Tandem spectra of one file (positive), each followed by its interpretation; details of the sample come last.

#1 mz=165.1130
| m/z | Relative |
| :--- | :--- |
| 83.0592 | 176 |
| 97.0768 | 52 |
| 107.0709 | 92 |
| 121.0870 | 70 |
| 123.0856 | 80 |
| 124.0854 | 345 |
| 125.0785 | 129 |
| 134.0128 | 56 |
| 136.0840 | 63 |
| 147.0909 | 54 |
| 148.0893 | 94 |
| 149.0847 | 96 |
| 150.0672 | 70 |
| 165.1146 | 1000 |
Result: Possibly a dimer of the ion at 83.0592. Small ions: 97.0768 C5H9N2+. Observed at 595 s.

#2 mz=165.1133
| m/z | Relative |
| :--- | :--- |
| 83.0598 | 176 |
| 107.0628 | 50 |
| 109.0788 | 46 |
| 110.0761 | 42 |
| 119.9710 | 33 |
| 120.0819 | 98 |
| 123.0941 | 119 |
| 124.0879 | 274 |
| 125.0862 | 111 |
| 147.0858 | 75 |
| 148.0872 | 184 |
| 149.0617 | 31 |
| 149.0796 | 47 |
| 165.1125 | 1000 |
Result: The ion is C8H13N4+. A better scan would help confirm this. Observed at 598 s.

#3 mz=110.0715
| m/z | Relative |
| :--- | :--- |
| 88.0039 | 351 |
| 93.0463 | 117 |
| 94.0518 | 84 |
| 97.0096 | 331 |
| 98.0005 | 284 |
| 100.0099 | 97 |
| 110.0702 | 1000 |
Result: Likely formula C5H7N3 ([M+H]+, ion C5H8N3+). Observed at 594 s.

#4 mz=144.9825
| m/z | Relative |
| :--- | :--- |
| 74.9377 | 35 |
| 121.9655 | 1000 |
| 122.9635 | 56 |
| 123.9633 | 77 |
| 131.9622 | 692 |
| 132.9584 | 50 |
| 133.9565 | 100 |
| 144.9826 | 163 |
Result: Reads as inorganic or metal-containing ion. Estimated probability 0.80. Observed at 587 s.

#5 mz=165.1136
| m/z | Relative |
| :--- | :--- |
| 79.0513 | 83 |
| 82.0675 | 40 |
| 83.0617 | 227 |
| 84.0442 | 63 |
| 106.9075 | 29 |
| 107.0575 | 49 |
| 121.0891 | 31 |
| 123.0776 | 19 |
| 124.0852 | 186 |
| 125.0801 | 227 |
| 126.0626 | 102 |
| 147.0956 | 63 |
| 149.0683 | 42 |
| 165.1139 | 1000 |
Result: The ion is C8H13N4+. A better scan would help confirm this. Observed at 599 s.

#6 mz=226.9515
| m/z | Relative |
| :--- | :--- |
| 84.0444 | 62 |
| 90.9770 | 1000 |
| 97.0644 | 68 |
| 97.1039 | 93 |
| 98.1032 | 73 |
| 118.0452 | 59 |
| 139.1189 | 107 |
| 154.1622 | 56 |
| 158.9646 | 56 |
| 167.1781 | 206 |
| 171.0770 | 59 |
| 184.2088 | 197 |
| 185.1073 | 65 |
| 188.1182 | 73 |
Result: Probably not a sample metabolite as such: salt cluster ion, C3HO4F3Na3+. A better scan would help confirm this. Estimated probability 0.94. Observed at 599 s.

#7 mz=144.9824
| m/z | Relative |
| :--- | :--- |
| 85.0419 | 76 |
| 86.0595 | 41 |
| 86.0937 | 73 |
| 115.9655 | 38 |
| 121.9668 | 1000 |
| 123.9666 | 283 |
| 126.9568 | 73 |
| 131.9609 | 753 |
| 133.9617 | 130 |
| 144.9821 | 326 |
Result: Reads as inorganic or metal-containing ion. Estimated probability 0.80. Observed at 588 s.

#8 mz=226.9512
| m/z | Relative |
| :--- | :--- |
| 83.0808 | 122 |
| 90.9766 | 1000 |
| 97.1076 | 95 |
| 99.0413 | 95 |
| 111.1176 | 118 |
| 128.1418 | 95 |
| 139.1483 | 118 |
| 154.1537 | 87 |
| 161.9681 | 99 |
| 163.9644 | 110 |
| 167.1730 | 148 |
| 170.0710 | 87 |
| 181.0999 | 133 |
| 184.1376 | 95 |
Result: Probably not a sample metabolite as such: salt cluster ion, C3H3O6Na4+. A better scan would help confirm this. Estimated probability 0.95. Observed at 597 s.

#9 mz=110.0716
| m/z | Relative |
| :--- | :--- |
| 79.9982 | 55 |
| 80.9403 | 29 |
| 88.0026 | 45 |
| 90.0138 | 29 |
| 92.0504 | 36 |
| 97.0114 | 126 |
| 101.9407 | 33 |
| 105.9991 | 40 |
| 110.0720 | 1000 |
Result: The ion is C5H8N3+. A better scan would help confirm this. Observed at 592 s.

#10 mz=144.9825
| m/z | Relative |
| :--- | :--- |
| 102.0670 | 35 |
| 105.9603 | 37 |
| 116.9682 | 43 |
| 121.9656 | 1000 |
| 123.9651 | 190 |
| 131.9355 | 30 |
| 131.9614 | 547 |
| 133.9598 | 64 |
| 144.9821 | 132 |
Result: Reads as inorganic or metal-containing ion. Estimated probability 0.80. Observed at 589 s.

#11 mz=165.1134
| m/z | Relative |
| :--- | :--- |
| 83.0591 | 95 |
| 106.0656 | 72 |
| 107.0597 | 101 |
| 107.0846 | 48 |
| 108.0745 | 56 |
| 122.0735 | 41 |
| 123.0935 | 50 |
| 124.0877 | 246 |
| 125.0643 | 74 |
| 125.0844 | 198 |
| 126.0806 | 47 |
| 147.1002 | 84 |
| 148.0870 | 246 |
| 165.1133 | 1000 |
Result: The ion is C8H13N4+. Observed at 600 s.

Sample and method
Source given for the study: Homo sapiens
Instrument: maXis
Sample: medium: tryptic soy broth; strain: Klebsiella pneumoniae subsp. pneumoniae WGLW1; material: culture supernatant; setting: aerobic; method: C18 reverse phase, positive ESI, maXis Impact HD; extract: SPE, 100% methanol elution
Project: HMP cultures full set
